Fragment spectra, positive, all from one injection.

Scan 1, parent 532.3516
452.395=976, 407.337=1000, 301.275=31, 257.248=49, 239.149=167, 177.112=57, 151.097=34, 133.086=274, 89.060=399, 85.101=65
Tentatively CCCCCCCCCCCCCCOCCOCCOCCOCCOCCOS(=O)(=O)O or a related isomer (C24H50O9S, [M+NH4]+). Class: Organic sulfuric acids and derivatives. This scan alone may not settle the call. Retention 5.6 min.
Annotated peaks: 85.101 = C6H13+ | 89.060 = C4H9O2+ | 133.086 = C6H13O3+ | 177.112 = C8H17O4+ | 239.149 = C10H23O6+ | 257.248 = C16H33O2+ | 407.337 = C22H47O6+
Possible structures for C24H50O9S [M+NH4]+ (probability): CCCCCCCCCCCCCCOCCOCCOCCOCCOCCOS(=O)(=O)O (0.51) | none of these (0.49)

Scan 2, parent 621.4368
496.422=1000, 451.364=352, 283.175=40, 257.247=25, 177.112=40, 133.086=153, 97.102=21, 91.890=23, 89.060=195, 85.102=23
By mass alone: 133.086 C6H13O3+, 89.060 C4H9O2+. Retention 5.7 min.

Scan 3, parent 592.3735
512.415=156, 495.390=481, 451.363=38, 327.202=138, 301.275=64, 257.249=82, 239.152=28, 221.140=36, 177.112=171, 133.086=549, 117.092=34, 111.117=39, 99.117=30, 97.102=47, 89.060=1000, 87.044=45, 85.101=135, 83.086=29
Tentatively CCCCCCCCCCCCOCCOCCOCCOCCOCCOCCOCCOS(=O)(=O)O or a related isomer (C26H54O11S, [M+NH4]+). Class: Organic sulfuric acids and derivatives. Retention 5.8 min.
Annotated peaks: 85.101 = C6H13+ | 87.044 = C4H7O2+ | 89.060 = C4H9O2+ | 97.102 = C7H13+ | 133.086 = C6H13O3+ | 177.112 = C8H17O4+ | 301.275 = C18H37O3+ | 327.202 = C14H31O8+ | 495.390 = C26H55O8+
Possible structures for C26H54O11S [M+NH4]+ (probability): CCCCCCCCCCCCOCCOCCOCCOCCOCCOCCOCCOS(=O)(=O)O (0.57) | none of these (0.43)

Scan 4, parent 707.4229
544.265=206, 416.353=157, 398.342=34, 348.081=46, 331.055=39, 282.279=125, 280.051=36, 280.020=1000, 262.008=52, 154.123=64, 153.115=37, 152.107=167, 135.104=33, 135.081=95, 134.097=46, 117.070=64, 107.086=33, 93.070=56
By mass alone: 154.123 C9H16NO+, 152.107 C9H14NO+, 135.081 C9H11O+, 117.070 C9H9+, 93.070 C7H9+. Retention 6.2 min.

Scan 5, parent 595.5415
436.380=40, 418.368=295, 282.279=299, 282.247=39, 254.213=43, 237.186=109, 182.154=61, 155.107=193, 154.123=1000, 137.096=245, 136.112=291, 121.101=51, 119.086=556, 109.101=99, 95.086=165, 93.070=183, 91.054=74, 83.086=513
Ion formula probably C36H71N2O4+. Another ion of the same compound would help confirm this. Retention 6.1 min.
Annotated peaks: 83.086 = C6H11+ | 91.054 = C7H7+ | 93.070 = C7H9+ | 95.086 = C7H11+ | 109.101 = C8H13+ | 119.086 = C9H11+ | 121.101 = C9H13+ | 136.112 = C9H14N+ | 137.096 = C9H13O+ | 154.123 = C9H16NO+ | 155.107 = C9H15O2+ | 182.154 = C11H20NO+ | 237.186 = C15H25O2+ | 254.213 = C15H28NO2+ | 282.279 = C18H36NO+

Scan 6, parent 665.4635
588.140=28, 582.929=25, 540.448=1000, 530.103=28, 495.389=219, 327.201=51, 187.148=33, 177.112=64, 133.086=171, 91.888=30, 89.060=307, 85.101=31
By mass alone: 133.086 C6H13O3+, 89.060 C4H9O2+. Retention 5.8 min.

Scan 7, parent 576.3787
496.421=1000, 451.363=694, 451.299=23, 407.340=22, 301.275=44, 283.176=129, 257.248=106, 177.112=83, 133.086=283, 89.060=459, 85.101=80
Likely formula C26H54O10S ([M+NH4]+, ion C26H58NO10S+). Class: Organic sulfuric acids and derivatives. This scan alone may not settle the call. Retention 5.7 min.
Annotated peaks: 85.101 = C6H13+ | 89.060 = C4H9O2+ | 133.086 = C6H13O3+ | 177.112 = C8H17O4+ | 257.248 = C16H33O2+ | 283.176 = C12H27O7+ | 301.275 = C18H37O3+ | 451.363 = C24H51O7+
Possible structures for C26H54O10S [M+NH4]+ (probability): CCCCCCCCCCCCCCOCCOCCOCCOCCOCCOCCOS(=O)(=O)O (0.43) | none of these (0.57)

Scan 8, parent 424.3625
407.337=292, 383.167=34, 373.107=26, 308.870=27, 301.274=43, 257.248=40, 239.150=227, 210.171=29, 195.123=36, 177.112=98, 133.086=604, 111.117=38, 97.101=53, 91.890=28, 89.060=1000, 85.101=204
[M+NH4]+ of C22H46O6; probably Laureth-5, CCCCCCCCCCCCOCCOCCOCCOCCOCCO or a near isomer. Class: Organooxygen compounds. Retention 5.6 min.
Annotated peaks: 85.101 = C6H13+ | 97.101 = C7H13+ | 239.150 = C10H23O6+ | 407.337 = C22H47O6+
Possible structures for C22H46O6 [M+NH4]+ (probability): Laureth-5, CCCCCCCCCCCCOCCOCCOCCOCCOCCO (0.81) | none of these (0.19)

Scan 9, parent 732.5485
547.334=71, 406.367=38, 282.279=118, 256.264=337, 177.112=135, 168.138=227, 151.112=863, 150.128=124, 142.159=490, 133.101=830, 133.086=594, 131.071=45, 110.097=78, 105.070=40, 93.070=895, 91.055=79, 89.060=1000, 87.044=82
Ion formula probably C36H78NO13+. This scan alone may not settle the call. Retention 6.2 min.
Annotated peaks: 87.044 = C4H7O2+ | 89.060 = C4H9O2+ | 91.055 = C7H7+ | 93.070 = C7H9+ | 131.071 = C6H11O3+ | 133.086 = C6H13O3+ | 133.101 = C10H13+ | 150.128 = C10H16N+ | 151.112 = C10H15O+ | 168.138 = C10H18NO+ | 177.112 = C8H17O4+ | 256.264 = C16H34NO+ | 282.279 = C18H36NO+ | 547.334 = C24H51O13+

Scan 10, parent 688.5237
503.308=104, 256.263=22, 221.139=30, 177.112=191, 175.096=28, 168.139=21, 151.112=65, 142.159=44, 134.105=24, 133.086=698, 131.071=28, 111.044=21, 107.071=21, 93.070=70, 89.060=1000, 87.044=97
Likely formula C34H70O12 ([M+NH4]+, ion C34H74NO12+). Class: Organooxygen compounds. Retention 6.2 min.
Annotated peaks: 87.044 = C4H7O2+ | 89.060 = C4H9O2+ | 93.070 = C7H9+ | 133.086 = C6H13O3+ | 151.112 = C10H15O+ | 177.112 = C8H17O4+ | 503.308 = C22H47O12+
Possible structures for C34H70O12 [M+NH4]+ (probability): CCCCCCCCCCCCOCCOCCOCCOCCOCCOCCOCCOCCOCCOCCOCCO (0.36) | CCCCCCCCCCC(C)OCCOCCOCCOCCOCCOCCOCCOCCOCCOCCOCCO (in silico) (0.04) | none of these (0.60)

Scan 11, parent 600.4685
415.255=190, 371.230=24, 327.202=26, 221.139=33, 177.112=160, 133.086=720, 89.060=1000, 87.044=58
[M+NH4]+ of C30H62O10; probably Polidocanol, CCCCCCCCCCCCOCCOCCOCCOCCOCCOCCOCCOCCOCCO or a near isomer. Retention 6.2 min.
Annotated peaks: 87.044 = C4H7O2+ | 89.060 = C4H9O2+ | 133.086 = C6H13O3+ | 177.112 = C8H17O4+ | 415.255 = C18H39O10+
Possible structures for C30H62O10 [M+NH4]+ (probability): Polidocanol, CCCCCCCCCCCCOCCOCCOCCOCCOCCOCCOCCOCCOCCO (0.86) | none of these (0.14)

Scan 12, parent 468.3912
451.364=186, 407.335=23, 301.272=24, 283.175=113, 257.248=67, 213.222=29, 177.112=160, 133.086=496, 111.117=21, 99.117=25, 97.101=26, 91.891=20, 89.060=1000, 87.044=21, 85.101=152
Likely formula C24H50O7 ([M+NH4]+, ion C24H54NO7+). Class: Organooxygen compounds. Retention 5.7 min.
Annotated peaks: 85.101 = C6H13+ | 257.248 = C16H33O2+ | 283.175 = C12H27O7+ | 451.364 = C24H51O7+
Possible structures for C24H50O7 [M+NH4]+ (probability): Hexaethylene glycol monododecyl ether, CCCCCCCCCCCCOCCOCCOCCOCCOCCOCCO (0.38) | CCCCCCCCCCC(C)OCCOCCOCCOCCOCCOCCO (in silico) (0.05) | none of these (0.57)

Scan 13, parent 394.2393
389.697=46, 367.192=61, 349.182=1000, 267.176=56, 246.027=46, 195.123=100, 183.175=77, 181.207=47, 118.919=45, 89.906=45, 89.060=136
Precursor loses C2H7N to 349.182. By mass alone: 89.060 C4H9O2+. Retention 5.6 min.

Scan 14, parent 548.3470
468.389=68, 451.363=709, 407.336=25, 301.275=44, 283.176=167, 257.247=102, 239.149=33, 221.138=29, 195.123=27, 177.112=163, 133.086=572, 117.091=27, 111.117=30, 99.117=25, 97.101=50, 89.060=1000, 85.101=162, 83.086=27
Tentatively CCCCCCCCCCCCOCCOCCOCCOCCOCCOCCOS(=O)(=O)O or a related isomer (C24H50O10S, [M+NH4]+). Class: Organic sulfuric acids and derivatives. Retention 5.7 min.
Annotated peaks: 85.101 = C6H13+ | 89.060 = C4H9O2+ | 97.101 = C7H13+ | 133.086 = C6H13O3+ | 177.112 = C8H17O4+ | 257.247 = C16H33O2+ | 283.176 = C12H27O7+ | 301.275 = C18H37O3+ | 451.363 = C24H51O7+
Possible structures for C24H50O10S [M+NH4]+ (probability): CCCCCCCCCCCCOCCOCCOCCOCCOCCOCCOS(=O)(=O)O (0.70) | none of these (0.30)

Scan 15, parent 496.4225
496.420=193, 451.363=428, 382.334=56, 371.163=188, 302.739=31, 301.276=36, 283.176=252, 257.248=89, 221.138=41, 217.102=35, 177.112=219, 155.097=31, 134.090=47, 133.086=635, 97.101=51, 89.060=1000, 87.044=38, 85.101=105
Tentatively 3,6,9,12,15,18-Hexaoxadotriacontan-1-ol, CCCCCCCCCCCCCCOCCOCCOCCOCCOCCOCCO or a related isomer (C26H54O7, [M+NH4]+). Class: Organooxygen compounds. Retention 5.7 min.
Annotated peaks: 85.101 = C6H13+ | 97.101 = C7H13+ | 257.248 = C16H33O2+ | 283.176 = C12H27O7+ | 451.363 = C24H51O7+ | 496.420 = C26H58NO7+ (precursor)
Possible structures for C26H54O7 [M+NH4]+ (probability): 3,6,9,12,15,18-Hexaoxadotriacontan-1-ol, CCCCCCCCCCCCCCOCCOCCOCCOCCOCCOCCO (0.60) | none of these (0.40)

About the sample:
MS platform: Q Exactive
Study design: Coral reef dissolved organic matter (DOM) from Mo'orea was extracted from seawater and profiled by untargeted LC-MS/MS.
Method: Q Exactive LC-MS/MS, PPL extract
Run type: blank
Project: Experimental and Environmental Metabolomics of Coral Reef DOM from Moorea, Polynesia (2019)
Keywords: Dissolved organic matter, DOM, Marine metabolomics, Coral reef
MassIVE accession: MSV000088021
